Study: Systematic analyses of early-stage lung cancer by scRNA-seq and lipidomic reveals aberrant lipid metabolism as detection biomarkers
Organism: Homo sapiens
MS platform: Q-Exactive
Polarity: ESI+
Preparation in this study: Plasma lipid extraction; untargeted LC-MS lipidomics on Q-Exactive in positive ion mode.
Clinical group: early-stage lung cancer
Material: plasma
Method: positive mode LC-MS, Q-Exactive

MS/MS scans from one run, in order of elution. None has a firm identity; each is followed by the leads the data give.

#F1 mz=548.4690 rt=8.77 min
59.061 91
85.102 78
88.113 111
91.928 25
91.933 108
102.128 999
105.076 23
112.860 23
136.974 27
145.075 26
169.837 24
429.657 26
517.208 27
Small ions: 102.128 C6H16N+, 88.113 C5H14N+, 85.102 C6H13+, 59.061 C2H7N2+.

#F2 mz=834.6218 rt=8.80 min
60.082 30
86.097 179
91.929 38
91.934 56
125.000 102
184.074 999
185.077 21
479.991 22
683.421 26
Tentatively the lipid PC 37:1;O2 (C45H88NO10P, [M+H]+). Confidence 0.50.
Fragment ions: 86.097 C5H12N+; 125.000 C2H6O4P+; 184.074 C5H15NO4P+

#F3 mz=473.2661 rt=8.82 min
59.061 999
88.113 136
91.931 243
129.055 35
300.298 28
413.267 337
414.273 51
Small ions: 88.113 C5H14N+, 59.061 C2H7N2+.

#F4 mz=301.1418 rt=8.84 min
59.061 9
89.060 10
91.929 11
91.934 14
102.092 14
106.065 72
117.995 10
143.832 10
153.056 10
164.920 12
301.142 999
Small ions: 106.065 C7H8N+, 89.060 C4H9O2+, 59.061 C2H7N2+.

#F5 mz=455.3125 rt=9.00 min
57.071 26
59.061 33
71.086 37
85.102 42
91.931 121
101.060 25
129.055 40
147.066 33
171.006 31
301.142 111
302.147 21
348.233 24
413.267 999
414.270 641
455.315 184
Best ion formula, uncertain: C27H44NaO4+. Confidence 0.58.
Ranked candidates for C27H44O4 [M+Na]+: 1-O-hexadecyl 2-O-propan-2-yl benzene-1,2-dicarboxylate, CCCCCCCCCCCCCCCCOC(=O)c1ccccc1C(=O)OC(C)C 0.29; not listed 0.71
Fragment ions: 85.102 C6H13+; 301.142 C16H22NaO4+; 413.267 C24H38NaO4+; 455.315 precursor

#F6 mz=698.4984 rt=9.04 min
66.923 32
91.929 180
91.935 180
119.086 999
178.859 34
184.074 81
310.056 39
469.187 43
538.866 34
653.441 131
Neutral losses: C2H7N to 653.441. Small ions: 119.086 C9H11+. Tentative formulas, best first: C42H68NO7+, score 0.17.

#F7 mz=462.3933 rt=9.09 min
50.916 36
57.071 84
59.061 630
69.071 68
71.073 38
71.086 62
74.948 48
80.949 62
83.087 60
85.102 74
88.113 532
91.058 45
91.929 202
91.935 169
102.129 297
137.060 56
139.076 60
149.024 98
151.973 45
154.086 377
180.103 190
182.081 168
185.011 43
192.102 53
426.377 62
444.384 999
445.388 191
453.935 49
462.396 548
Best ion formula, uncertain: C29H52NO3+. A better scan would help confirm this. Confidence 0.88.
Fragment ions: 57.071 C4H9+; 69.071 C5H9+; 71.086 C5H11+; 83.087 C6H11+; 85.102 C6H13+; 88.113 C5H14N+; 102.129 C6H16N+; 137.060 C8H9O2+; 139.076 C8H11O2+; 149.024 C8H5O3+; 154.086 C8H12NO2+; 180.103 C10H14NO2+; 182.081 C9H12NO3+; 192.102 C11H14NO2+; 426.377 C29H48NO+; 444.384 C29H50NO2+; 462.396 precursor

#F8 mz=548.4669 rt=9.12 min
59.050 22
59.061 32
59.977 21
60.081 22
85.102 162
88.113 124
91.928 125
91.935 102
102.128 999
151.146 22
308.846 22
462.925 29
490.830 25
Small ions: 102.128 C6H16N+, 88.113 C5H14N+, 85.102 C6H13+. Tentative formulas, best first: C34H62NO4+, score 0.64.
